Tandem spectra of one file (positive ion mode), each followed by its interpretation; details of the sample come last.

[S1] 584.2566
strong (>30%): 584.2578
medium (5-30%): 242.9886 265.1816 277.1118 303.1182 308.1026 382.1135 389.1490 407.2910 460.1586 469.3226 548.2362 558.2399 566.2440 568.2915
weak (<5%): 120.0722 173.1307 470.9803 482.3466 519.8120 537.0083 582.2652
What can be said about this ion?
Peaks explained: 566.2440 C29H34ClFN7O2+, 548.2362 C29H32ClFN7O+, 382.1135 C21H18ClFN3O+. Best ion formula, uncertain: C29H36ClFN7O3+. Retention time: 349 s.
Possible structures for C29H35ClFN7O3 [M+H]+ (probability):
- Sunvozertinib, C=CC(=O)Nc1cc(Nc2nccc(Nc3cc(Cl)c(F)cc3C(C)(C)O)n2)c(OC)cc1N1CCC(N(C)C)C1: 33%
- other: 67%

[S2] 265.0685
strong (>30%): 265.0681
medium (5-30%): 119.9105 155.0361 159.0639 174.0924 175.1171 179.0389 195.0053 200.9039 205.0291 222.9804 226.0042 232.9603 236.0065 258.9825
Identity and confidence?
Best ion formula, uncertain: C12H10N4NaO2+. Another ion of the same compound would help confirm this. Retention time: 281 s.

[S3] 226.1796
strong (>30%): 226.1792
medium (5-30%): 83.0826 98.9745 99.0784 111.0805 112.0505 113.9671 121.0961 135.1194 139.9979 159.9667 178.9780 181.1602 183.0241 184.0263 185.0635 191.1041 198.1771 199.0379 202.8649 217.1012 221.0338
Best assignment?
Best ion formula, uncertain: C13H24NO2+. Much of the strong signal is not assigned to this ion. Retention time: 360 s.

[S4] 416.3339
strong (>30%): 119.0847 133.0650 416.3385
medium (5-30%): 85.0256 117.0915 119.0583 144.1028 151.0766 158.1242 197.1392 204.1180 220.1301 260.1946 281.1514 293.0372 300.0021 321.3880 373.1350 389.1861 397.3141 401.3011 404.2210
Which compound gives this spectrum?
Best ion formula, uncertain: C23H46NO5+. This scan alone may not settle the call. Much of the strong signal is not assigned to this ion. Retention time: 478 s.

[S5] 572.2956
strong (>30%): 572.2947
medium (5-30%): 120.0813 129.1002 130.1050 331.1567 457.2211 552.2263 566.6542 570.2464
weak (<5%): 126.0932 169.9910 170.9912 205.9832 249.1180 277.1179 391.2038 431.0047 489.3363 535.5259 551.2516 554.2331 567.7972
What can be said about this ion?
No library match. Formula: undetermined. Retention time: 298 s.

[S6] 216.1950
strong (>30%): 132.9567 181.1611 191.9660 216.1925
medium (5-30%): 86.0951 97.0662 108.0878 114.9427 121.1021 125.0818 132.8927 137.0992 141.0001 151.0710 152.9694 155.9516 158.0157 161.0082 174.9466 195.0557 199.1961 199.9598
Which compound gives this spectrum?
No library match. Formula: undetermined. Retention time: 340 s.

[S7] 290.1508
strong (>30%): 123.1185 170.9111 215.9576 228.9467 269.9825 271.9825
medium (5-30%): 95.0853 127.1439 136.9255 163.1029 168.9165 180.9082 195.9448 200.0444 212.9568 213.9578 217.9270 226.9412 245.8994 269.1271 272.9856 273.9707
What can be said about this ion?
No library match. Formula: undetermined. Retention time: 551 s.

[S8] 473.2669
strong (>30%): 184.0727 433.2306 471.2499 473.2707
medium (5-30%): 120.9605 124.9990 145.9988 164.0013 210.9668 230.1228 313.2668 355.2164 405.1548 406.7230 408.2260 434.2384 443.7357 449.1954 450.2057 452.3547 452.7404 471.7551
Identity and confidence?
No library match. Ranked ion formulas (unconfirmed): C24H42O7P+ (score 0.14, explains 65%). Retention time: 506 s.

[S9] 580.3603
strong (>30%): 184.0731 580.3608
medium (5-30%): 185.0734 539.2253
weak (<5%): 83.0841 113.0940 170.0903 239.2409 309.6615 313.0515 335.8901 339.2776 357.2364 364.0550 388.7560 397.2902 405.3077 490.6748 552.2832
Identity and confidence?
Fragment formulas: 357.2364 C16H38O6P+, 184.0731 C5H15NO4P+. Best ion formula, uncertain: C28H55NO9P+. Class: Glycerophospholipids. Retention time: 531 s.

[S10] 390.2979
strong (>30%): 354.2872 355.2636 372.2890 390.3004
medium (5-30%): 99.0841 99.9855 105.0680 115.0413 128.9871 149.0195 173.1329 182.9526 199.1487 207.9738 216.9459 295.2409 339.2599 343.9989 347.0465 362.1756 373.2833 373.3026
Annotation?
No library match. Formula: undetermined. Neutral losses: H2O to 372.2890. Retention time: 352 s.

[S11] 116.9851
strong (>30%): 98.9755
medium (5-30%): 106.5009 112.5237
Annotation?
Best ion formula, uncertain: C3H2ClN2O+. Possibly formed in the source. Retention time: 50 s.

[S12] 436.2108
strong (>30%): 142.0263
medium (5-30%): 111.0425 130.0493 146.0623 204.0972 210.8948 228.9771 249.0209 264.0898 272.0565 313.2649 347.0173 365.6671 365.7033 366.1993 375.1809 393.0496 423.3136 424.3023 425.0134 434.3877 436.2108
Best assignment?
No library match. Formula: undetermined. Retention time: 468 s.

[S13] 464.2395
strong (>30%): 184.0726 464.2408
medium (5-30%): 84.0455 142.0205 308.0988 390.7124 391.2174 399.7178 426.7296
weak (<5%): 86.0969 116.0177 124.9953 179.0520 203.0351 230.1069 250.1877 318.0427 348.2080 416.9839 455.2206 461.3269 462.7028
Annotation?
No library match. Formula: undetermined. Retention time: 470 s.

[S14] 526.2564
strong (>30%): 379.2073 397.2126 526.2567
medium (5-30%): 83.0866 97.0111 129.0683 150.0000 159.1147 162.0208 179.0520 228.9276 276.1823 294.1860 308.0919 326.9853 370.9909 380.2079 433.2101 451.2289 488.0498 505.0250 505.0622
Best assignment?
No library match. Formula: undetermined. Neutral losses: C5H7NO3 to 397.2126. Retention time: 385 s.

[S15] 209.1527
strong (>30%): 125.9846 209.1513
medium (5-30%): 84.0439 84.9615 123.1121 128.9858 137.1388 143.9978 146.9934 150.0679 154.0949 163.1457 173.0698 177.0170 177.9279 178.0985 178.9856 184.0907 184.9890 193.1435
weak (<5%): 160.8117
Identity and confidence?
Best ion formula, uncertain: C13H21O2+. The call may need more than this one scan. Much of the strong signal is not assigned to this ion. Retention time: 459 s.

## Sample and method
Species: Mus musculus
Acquired on: maXis
Preparation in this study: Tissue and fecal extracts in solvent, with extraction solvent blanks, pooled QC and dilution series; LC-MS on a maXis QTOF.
Data set: CalTech murine model autism study
Tags: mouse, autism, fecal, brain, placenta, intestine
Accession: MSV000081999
